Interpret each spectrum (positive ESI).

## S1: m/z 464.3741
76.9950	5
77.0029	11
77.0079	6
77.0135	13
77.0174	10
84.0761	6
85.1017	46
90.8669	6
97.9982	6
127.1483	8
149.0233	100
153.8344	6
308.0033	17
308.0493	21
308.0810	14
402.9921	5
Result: Ion C28H50NO4+, likely [M+NH4]+ of C28H46O4; structure open. Class: Benzene and substituted derivatives. Retention 75 s.
Peaks: m/z 85.1017 C6H13+; m/z 127.1483 C9H19+; m/z 149.0233 C8H5O3+
Chance of each structure for C28H46O4 [M+NH4]+: Didecyl phthalate, CCCCCCCCCCOC(=O)c1ccccc1C(=O)OCCCCCCCCCC: 0.20; 2-(15-methyl-6-propylhexadecan-7-yl)oxycarbonylbenzoic acid, CCCCCC(CCC)C(CCCCCCCC(C)C)OC(=O)c1ccccc1C(=O)O: 0.03; not listed: 0.77

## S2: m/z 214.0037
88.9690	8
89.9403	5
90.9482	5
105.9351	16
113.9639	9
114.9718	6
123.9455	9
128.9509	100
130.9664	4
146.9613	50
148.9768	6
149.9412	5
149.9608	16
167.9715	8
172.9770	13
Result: Reads as inorganic or metal-containing ion. Retention 71 s.

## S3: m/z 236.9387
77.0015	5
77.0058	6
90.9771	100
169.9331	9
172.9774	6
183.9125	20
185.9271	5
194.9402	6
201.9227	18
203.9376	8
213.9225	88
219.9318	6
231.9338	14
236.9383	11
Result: Reads as inorganic or metal-containing ion. Retention 87 s.

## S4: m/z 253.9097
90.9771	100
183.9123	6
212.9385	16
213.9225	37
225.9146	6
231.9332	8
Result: Reads as inorganic or metal-containing ion. Retention 83 s.

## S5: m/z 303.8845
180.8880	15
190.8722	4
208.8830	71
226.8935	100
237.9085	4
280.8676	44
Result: Reads as inorganic or metal-containing ion. Retention 91 s.

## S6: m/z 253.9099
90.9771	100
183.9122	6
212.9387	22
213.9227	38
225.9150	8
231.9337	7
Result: Reads as inorganic or metal-containing ion. Retention 88 s.

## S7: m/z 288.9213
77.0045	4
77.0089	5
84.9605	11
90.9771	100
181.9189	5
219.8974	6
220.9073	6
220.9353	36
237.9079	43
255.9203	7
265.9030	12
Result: Reads as inorganic or metal-containing ion. Retention 84 s.

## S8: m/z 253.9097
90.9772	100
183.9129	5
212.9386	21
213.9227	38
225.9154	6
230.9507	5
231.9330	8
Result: Reads as inorganic or metal-containing ion. Retention 72 s.

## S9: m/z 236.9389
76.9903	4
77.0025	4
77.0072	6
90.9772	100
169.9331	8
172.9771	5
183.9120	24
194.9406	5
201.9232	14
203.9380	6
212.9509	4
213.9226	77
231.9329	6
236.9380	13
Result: Reads as inorganic or metal-containing ion. Retention 82 s.

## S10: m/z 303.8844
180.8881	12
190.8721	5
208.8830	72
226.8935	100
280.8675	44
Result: Reads as inorganic or metal-containing ion. Retention 76 s.

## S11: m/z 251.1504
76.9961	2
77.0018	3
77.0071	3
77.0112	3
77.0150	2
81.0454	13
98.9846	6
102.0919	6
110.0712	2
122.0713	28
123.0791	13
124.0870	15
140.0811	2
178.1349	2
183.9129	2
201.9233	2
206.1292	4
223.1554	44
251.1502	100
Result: Ion C12H19N4O2+, likely [M+H]+ of C12H18N4O2; structure open. Class: Diazines. Retention 66 s.
Peaks: m/z 81.0454 C4H5N2+ loss of C8H14N2O2; m/z 102.0919 C5H12NO+ loss of C7H7N3O; m/z 110.0712 C5H8N3+ loss of C7H11NO2; m/z 122.0713 C6H8N3+ loss of C6H11NO2; m/z 123.0791 C6H9N3+•; m/z 124.0870 C6H10N3+ loss of C6H9NO2; m/z 140.0811 C6H10N3O+ loss of C6H9NO; m/z 178.1349 C10H16N3+ loss of C2H3NO2; m/z 206.1292 C11H16N3O+ loss of CH3NO; m/z 223.1554 C11H19N4O+ loss of CO; m/z 251.1502 C12H19N4O2+ (precursor)
Chance of each structure for C12H18N4O2 [M+H]+: CC(=CCCO)N(C=O)Cc1cnc(C)nc1N: 0.19; CCC(=O)C(C)N(C=O)Cc1cnc(C)nc1N (in silico): 0.09; not listed: 0.72

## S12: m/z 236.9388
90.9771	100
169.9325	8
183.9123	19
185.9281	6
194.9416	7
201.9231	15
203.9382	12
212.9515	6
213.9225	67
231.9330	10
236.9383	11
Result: Reads as inorganic or metal-containing ion. Retention 66 s.

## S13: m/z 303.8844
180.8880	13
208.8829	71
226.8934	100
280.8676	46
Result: Reads as inorganic or metal-containing ion. Retention 81 s.

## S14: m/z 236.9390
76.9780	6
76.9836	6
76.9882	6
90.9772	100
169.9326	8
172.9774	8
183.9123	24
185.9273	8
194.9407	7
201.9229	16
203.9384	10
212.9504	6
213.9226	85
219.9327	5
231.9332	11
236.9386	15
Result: Reads as inorganic or metal-containing ion. Retention 77 s.

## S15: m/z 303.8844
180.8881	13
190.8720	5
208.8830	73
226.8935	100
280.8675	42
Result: Reads as inorganic or metal-containing ion. Retention 86 s.

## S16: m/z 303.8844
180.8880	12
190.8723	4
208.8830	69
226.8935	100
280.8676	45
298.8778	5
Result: Reads as inorganic or metal-containing ion. Retention 71 s.

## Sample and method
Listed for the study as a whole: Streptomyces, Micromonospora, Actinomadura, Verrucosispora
Mass spectrometer: Q Exactive
Material: bacterial culture crude extract
Method: Q Exactive, C18, positive mode
Strain: PTE-044
Extract: ethyl acetate
Medium: medium A1
Time: 7 days
Title: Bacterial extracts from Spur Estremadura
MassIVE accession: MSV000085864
